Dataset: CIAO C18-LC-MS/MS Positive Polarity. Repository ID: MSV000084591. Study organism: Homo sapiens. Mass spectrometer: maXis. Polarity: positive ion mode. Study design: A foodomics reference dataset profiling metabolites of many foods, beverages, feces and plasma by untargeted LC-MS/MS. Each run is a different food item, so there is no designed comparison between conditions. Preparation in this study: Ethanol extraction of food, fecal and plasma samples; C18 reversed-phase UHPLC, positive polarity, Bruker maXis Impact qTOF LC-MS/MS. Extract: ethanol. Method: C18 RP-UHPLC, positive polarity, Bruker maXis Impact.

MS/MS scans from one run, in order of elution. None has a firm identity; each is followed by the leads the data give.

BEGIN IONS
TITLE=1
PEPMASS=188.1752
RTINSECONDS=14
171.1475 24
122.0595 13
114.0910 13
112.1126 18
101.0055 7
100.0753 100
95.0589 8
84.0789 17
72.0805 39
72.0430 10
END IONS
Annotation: Tentatively N1-Acetylspermidine, CC(=O)NCCCNCCCCN or a related isomer (C9H21N3O, [M+H]+). This scan alone may not settle the call.
Ranked candidates for C9H21N3O [M+H]+: 10% N1-Acetylspermidine, CC(=O)NCCCNCCCCN | 90% not listed
Peak assignments: m/z 72.0805 C4H10N+ (C5H12N2O lost) | m/z 100.0753 C5H10NO+ (C4H12N2 lost) | m/z 112.1126 C7H14N+ (C2H8N2O lost) | m/z 114.0910 C6H12NO+ (C3H10N2 lost)

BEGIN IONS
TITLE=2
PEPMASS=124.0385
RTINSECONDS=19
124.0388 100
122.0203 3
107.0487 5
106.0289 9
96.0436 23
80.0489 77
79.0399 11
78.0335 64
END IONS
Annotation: [M+H]+ of C6H5NO2, probably nicotinic acid, O=C(O)c1cccnc1.
Ranked candidates for C6H5NO2 [M+H]+: 89% nicotinic acid, O=C(O)c1cccnc1 | 11% not listed
Peak assignments: m/z 78.0335 C5H4N+ (CH2O2 lost) | m/z 80.0489 C5H6N+ (CO2 lost) | m/z 96.0436 C5H6NO+ (CO lost) | m/z 106.0289 C6H4NO+ (H2O lost) | m/z 124.0388 C6H6NO2+ precursor

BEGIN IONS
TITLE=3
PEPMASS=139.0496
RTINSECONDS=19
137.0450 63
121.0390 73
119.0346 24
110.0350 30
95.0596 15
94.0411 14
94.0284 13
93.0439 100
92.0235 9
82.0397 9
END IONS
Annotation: [M+H]+ of C6H6N2O2, probably Urocanic acid, O=C(O)C=Cc1cnc[nH]1. Class: Azoles.
Ranked candidates for C6H6N2O2 [M+H]+: 83% Urocanic acid, O=C(O)C=Cc1cnc[nH]1 | 6% 2-(1H-pyrimidin-6-ylidene)acetic acid, O=C(O)C=C1C=CN=CN1 | 11% not listed
Peak assignments: m/z 93.0439 C5H5N2+ (CH2O2 lost) | m/z 94.0284 C5H4NO+ (CH3NO lost) | m/z 95.0596 C5H7N2+ (CO2 lost) | m/z 121.0390 C6H5N2O+ (H2O lost)

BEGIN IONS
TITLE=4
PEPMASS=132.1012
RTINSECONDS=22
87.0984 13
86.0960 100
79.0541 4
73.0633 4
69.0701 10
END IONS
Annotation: Tentatively Leucine, CC(C)CC(N)C(=O)O or a related isomer (C6H13NO2, [M+H]+).
Ranked candidates for C6H13NO2 [M+H]+: 55% Leucine, CC(C)CC(N)C(=O)O | 8% Isoleucine, CCC(C)C(N)C(=O)O | 37% not listed
Peak assignments: m/z 69.0701 C5H9+ (CH5NO2 lost) | m/z 79.0541 C6H7+ (2 H2O + NH3 lost) | m/z 86.0960 C5H12N+ (CH2O2 lost)

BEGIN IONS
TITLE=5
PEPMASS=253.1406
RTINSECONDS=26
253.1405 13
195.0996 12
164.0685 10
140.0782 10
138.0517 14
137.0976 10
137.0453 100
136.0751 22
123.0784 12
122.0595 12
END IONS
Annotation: Tentative composition C12H22NaO4+. The call may need more than this one scan. Some main peaks are unassigned, so the spectrum may be mixed.

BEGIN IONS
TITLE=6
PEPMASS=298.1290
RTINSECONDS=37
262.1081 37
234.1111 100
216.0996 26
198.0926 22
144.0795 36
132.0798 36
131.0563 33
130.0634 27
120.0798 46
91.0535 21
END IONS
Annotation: Neutral losses: CH2O2 + H2O to 234.1111. Small ions: 144.0795 C10H10N+, 132.0798 C9H10N+, 120.0798 C8H10N+, 91.0535 C7H7+. Commonly read as 120.0798 (phenylalanine immonium), 91.0535 (benzyl or tropylium), though other structures fit.

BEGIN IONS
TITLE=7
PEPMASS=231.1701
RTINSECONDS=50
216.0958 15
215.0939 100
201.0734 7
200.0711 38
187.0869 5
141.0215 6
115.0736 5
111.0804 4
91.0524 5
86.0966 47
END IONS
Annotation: Composition C11H23N2O3+; not identified further. This scan alone may not settle the call. Some main peaks are unassigned, so the spectrum may be mixed.

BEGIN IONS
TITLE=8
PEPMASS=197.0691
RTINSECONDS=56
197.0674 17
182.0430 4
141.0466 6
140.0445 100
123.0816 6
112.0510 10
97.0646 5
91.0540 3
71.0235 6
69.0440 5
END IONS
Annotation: Small ions: 71.0235 C2H3N2O+, 69.0440 C3H5N2+.

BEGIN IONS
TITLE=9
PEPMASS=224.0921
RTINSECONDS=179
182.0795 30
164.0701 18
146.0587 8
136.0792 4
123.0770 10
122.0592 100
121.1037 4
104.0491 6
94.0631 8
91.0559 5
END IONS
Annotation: Tentative composition C11H14NO4+. The call may need more than this one scan.
Peak assignments: m/z 104.0491 C7H6N+ (C4H8O4 lost) | m/z 122.0592 C7H8NO+ (C4H6O3 lost) | m/z 146.0587 C9H8NO+ (C2H6O3 lost) | m/z 164.0701 C9H10NO2+ (C2H4O2 lost) | m/z 182.0795 C9H12NO3+ (C2H2O lost)

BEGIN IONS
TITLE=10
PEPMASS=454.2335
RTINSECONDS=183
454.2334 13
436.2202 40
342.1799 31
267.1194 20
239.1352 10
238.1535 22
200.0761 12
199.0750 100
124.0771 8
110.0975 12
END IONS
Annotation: Tentative composition C25H32N3O5+. This ion alone may not settle the call.
Peak assignments: m/z 199.0750 C13H11O2+ | m/z 238.1535 C12H20N3O2+ | m/z 267.1194 C12H17N3O4+• | m/z 342.1799 C19H24N3O3+ (C6H8O2 lost) | m/z 436.2202 C25H30N3O4+ (H2O lost) | m/z 454.2334 C25H32N3O5+ precursor

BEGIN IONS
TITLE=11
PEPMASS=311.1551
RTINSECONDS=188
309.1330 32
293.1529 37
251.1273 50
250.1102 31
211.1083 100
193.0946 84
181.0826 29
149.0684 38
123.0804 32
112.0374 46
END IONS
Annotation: No confident match or formula.

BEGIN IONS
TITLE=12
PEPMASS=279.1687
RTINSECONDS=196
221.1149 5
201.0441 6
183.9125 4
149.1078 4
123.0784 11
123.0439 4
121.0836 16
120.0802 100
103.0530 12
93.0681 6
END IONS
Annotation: Tentatively 2-[[(2S)-2-amino-3-phenylpropanoyl]amino]hexanoic acid, CCCCC(NC(=O)C(N)Cc1ccccc1)C(=O)O or a related isomer (C15H22N2O3, [M+H]+). This scan alone may not settle the call.
Peak assignments: m/z 103.0530 C8H7+ (C7H16N2O3 lost) | m/z 120.0802 C8H10N+ (C7H13NO3 lost)

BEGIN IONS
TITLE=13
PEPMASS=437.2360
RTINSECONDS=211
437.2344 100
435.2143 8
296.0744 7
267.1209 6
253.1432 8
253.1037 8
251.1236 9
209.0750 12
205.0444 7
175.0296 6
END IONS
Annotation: Composition C18H38NaO10+; not identified further. This ion alone may not settle the call.

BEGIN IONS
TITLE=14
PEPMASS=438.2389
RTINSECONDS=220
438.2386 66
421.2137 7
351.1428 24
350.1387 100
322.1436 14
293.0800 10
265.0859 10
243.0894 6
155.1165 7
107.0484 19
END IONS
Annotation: Tentatively Lunarine, O=C1CCC23C=CC(=O)NCCCCNCCCNC(=O)C=Cc4ccc(c2c4)OC3C1 (C25H31N3O4, [M+H]+).
Ranked candidates for C25H31N3O4 [M+H]+: 52% Lunarine, O=C1CCC23C=CC(=O)NCCCCNCCCNC(=O)C=Cc4ccc(c2c4)OC3C1 | 7% O=C1CCC23C=CC(=O)NCCCNCCCCNC(=O)C=Cc4ccc(c2c4)OC3C1 | 41% not listed
Peak assignments: m/z 107.0484 C7H7O+ | m/z 155.1165 C8H15N2O+ | m/z 265.0859 C17H13O3+ (C8H19N3O lost) | m/z 293.0800 C18H13O4+ (C7H19N3 lost) | m/z 322.1436 C20H20NO3+ (C5H12N2O lost) | m/z 350.1387 C21H20NO4+ (C4H12N2 lost) | m/z 438.2386 C25H32N3O4+ precursor

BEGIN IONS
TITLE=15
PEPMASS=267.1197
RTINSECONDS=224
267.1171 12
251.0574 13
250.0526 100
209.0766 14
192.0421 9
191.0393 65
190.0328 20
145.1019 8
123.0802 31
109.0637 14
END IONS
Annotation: Not annotated.

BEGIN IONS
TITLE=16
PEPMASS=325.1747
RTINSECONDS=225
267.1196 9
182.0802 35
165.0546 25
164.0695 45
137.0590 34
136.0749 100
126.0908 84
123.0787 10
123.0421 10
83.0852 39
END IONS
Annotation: Tentative composition C16H25N2O5+. The call may need more than this one scan.
Peak assignments: m/z 83.0852 C6H11+ | m/z 126.0908 C7H12NO+ (C9H13NO4 lost) | m/z 136.0749 C8H10NO+ (C8H15NO4 lost) | m/z 164.0695 C9H10NO2+ (C7H15NO3 lost) | m/z 165.0546 C9H9O3+ (C7H16N2O2 lost) | m/z 182.0802 C9H12NO3+ (C7H13NO2 lost)

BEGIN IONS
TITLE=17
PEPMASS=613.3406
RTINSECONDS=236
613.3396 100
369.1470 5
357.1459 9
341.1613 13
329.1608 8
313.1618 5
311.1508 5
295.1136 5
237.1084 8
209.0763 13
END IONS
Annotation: Composition C26H54NaO14+; not identified further. This ion alone may not settle the call.

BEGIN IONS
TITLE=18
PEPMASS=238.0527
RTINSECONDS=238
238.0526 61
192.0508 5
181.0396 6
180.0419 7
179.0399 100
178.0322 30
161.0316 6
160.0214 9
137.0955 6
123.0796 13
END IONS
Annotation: Ranked ion formulas (unconfirmed): C11H12NO3S+, score 0.72. If right, neutral C11H11NO3S, [M+H]+. Under C11H12NO3S+: fragment formulas: 178.0322 C9H8NOS+, 160.0214 C9H6NS+.

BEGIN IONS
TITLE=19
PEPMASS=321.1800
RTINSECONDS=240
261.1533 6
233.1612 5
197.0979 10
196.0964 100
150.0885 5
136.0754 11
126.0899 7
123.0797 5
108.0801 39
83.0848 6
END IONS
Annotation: Tentative composition C17H25N2O4+.
Peak assignments: m/z 83.0848 C6H11+ | m/z 108.0801 C7H10N+ | m/z 126.0899 C7H12NO+ (C10H13NO3 lost) | m/z 136.0754 C8H10NO+ (C9H15NO3 lost) | m/z 196.0964 C10H14NO3+ (C7H11NO lost)

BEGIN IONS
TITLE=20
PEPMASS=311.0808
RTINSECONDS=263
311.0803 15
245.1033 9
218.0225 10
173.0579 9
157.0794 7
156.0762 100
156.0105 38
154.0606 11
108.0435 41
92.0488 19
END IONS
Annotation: [M+H]+ of C12H14N4O4S, probably Sulfadimethoxine, COc1cc(NS(=O)(=O)c2ccc(N)cc2)nc(OC)n1.
Ranked candidates for C12H14N4O4S [M+H]+: 79% Sulfadimethoxine, COc1cc(NS(=O)(=O)c2ccc(N)cc2)nc(OC)n1 | 9% sulphamoprine, COc1cc(OC)nc(NS(=O)(=O)c2ccc(N)cc2)n1 | 5% Sulfadoxine, COc1ncnc(NS(=O)(=O)c2ccc(N)cc2)c1OC | 7% not listed
Peak assignments: m/z 92.0488 C6H6N+ (*c1ccc(N)cc1) | m/z 108.0435 C6H6NO+ | m/z 154.0606 C6H8N3O2+ (*Nc1cc(OC)nc(OC)n1) | m/z 156.0105 C6H6NO2S+ (*S(=O)(=O)c1ccc(N)cc1) | m/z 156.0762 C6H10N3O2+ (*Nc1cc(OC)nc(OC)n1) | m/z 218.0225 C6H8N3O4S+ (*S(=O)(=O)Nc1cc(OC)nc(OC)n1) | m/z 245.1033 C12H13N4O2+ (H2O2S lost) | m/z 311.0803 C12H15N4O4S+ precursor

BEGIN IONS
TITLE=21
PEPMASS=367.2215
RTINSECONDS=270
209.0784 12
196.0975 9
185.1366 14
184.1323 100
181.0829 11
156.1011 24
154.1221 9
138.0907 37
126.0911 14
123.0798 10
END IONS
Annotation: Ion C19H31N2O5+, likely [M+H]+ of C19H30N2O5; structure open. This scan alone may not settle the call.
Peak assignments: m/z 126.0911 C7H12NO+ | m/z 138.0907 C8H12NO+ | m/z 154.1221 C9H16NO+ | m/z 156.1011 C8H14NO2+ | m/z 184.1323 C10H18NO2+ (C9H13NO3 lost)

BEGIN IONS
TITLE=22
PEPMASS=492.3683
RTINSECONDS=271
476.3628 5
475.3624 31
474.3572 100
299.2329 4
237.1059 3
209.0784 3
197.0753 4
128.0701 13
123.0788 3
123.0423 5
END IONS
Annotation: Ion C29H50NO5+, likely [M+H]+ of C29H49NO5; structure open.
Peak assignments: m/z 128.0701 C6H10NO2+ | m/z 474.3572 C29H48NO4+ (H2O lost)

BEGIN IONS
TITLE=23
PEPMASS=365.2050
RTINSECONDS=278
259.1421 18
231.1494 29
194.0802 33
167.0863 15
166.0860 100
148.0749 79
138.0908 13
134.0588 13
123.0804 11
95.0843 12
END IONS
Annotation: Tentative composition C19H29N2O5+.
Peak assignments: m/z 95.0843 C7H11+ | m/z 134.0588 C8H8NO+ | m/z 138.0908 C8H12NO+ | m/z 148.0749 C9H10NO+ | m/z 166.0860 C9H12NO2+ (C10H17NO3 lost) | m/z 194.0802 C10H12NO3+ (C9H17NO2 lost) | m/z 231.1494 C14H19N2O+ (C5H10O4 lost) | m/z 259.1421 C15H19N2O2+ (C4H10O3 lost)

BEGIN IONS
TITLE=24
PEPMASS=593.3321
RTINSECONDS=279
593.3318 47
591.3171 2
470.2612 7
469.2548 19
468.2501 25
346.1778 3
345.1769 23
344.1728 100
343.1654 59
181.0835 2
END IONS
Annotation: Ion C33H45N4O6+, likely [M+H]+ of C33H44N4O6; structure open.
Ranked candidates for C33H44N4O6 [M+H]+: 12% CCC1=C(C)C(=O)NC1CC1=NC(=Cc2[nH]c(CC3NC(=O)C(CC)C3C)c(C)c2CCC(=O)O)C(CCC(=O)O)=C1C (in silico) | 4% CCC=C(C)C(Cc1[nH]c(C=C2N=C(CC3NC(=O)C(C)=C3CC)C(C)=C2CCC(=O)O)c(CCC(=O)O)c1C)NC=O | 84% not listed
Peak assignments: m/z 343.1654 C19H23N2O4+ | m/z 344.1728 C22H22N3O+ | m/z 468.2501 C31H34NO3+ (C2H11N3O3 lost) | m/z 470.2612 C26H36N3O5+ (C7H9NO lost) | m/z 593.3318 C33H45N4O6+ precursor

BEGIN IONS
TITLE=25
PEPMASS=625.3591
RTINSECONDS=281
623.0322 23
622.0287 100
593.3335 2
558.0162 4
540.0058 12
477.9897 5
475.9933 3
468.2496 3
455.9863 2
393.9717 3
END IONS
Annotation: Composition C34H49N4O7+; not identified further. This scan alone may not settle the call. Some main peaks are unassigned, so the spectrum may be mixed.

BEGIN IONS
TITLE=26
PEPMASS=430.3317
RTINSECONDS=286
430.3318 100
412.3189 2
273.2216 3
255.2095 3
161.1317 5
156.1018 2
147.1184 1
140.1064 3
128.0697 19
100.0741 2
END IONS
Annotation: Ion C27H44NO3+, likely [M+H]+ of C27H43NO3; structure open. Class: Steroids and steroid derivatives.
Peak assignments: m/z 128.0697 C6H10NO2+ | m/z 140.1064 C8H14NO+ | m/z 156.1018 C8H14NO2+ | m/z 161.1317 C12H17+ | m/z 255.2095 C19H27+ (C8H17NO3 lost) | m/z 412.3189 C27H42NO2+ (H2O lost) | m/z 430.3318 C27H44NO3+ precursor

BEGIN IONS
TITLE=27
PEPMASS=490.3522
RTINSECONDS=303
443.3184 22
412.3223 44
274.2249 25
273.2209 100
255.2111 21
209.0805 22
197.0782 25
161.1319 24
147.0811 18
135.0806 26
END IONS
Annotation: Composition C29H48NO5+; not identified further. This scan alone may not settle the call.

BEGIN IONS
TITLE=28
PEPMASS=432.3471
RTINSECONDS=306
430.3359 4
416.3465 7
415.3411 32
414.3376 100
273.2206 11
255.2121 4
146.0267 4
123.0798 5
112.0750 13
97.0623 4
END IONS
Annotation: Composition C27H46NO3+; not identified further. This scan alone may not settle the call.

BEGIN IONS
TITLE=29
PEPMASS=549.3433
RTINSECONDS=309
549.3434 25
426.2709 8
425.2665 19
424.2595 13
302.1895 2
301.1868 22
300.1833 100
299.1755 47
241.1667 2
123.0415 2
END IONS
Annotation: Ion C32H45N4O4+, likely [M+H]+ of C32H44N4O4; structure open. This scan alone may not settle the call.
Peak assignments: m/z 299.1755 C18H23N2O2+ | m/z 300.1833 C18H24N2O2+• | m/z 425.2665 C27H37O4+ (C5H8N4 lost) | m/z 549.3434 C32H45N4O4+ precursor

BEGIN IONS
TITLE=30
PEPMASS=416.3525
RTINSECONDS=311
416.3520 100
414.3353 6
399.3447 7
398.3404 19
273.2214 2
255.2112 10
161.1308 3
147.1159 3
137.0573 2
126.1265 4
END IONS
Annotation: Tentatively Tomatidine, CC1CCC2(NC1)OC1CC3C4CCC5CC(O)CCC5(C)C4CCC3(C)C1C2C (C27H45NO2, [M+H]+). This scan alone may not settle the call.
Ranked candidates for C27H45NO2 [M+H]+: 54% Tomatidine, CC1CCC2(NC1)OC1CC3C4CCC5CC(O)CCC5(C)C4CCC3(C)C1C2C | 7% Teinemine, CC1CCC(C(C)C2C(O)CC3C4CC=C5CC(O)CCC5(C)C4CCC32C)NC1 | 39% not listed
Peak assignments: m/z 126.1265 C8H16N+ | m/z 147.1159 C11H15+ | m/z 161.1308 C12H17+ | m/z 273.2214 C19H29O+ (C8H17NO lost) | m/z 398.3404 C27H44NO+ (H2O lost) | m/z 416.3520 C27H46NO2+ precursor

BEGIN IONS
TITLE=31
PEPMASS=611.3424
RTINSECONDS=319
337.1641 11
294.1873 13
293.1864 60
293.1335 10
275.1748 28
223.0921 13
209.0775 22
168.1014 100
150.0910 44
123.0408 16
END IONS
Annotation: Ion C33H47N4O7+, likely [M+H]+ of C33H46N4O7; structure open. This scan alone may not settle the call.
Peak assignments: m/z 150.0910 C9H12NO+ | m/z 168.1014 C9H14NO2+ | m/z 223.0921 C7H15N2O6+ | m/z 275.1748 C16H23N2O2+ | m/z 293.1335 C11H21N2O7+ | m/z 293.1864 C19H23N3+•

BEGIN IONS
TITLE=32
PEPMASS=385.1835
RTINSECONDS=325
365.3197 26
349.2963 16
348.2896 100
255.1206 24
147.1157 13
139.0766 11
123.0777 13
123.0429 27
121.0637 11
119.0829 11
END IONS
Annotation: Small ions: 147.1157 C11H15+.

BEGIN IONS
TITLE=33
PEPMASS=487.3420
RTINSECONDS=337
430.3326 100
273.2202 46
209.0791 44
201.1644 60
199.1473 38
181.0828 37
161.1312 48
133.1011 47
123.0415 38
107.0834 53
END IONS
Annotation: Composition C30H47O5+; not identified further.

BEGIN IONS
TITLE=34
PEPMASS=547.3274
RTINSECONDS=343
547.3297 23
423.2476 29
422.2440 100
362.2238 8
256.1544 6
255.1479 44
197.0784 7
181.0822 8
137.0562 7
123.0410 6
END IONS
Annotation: Ion C32H43N4O4+, likely [M+H]+ of C32H42N4O4; structure open.
Peak assignments: m/z 255.1479 C16H19N2O+ | m/z 256.1544 C13H22NO4+ | m/z 547.3297 C32H43N4O4+ precursor
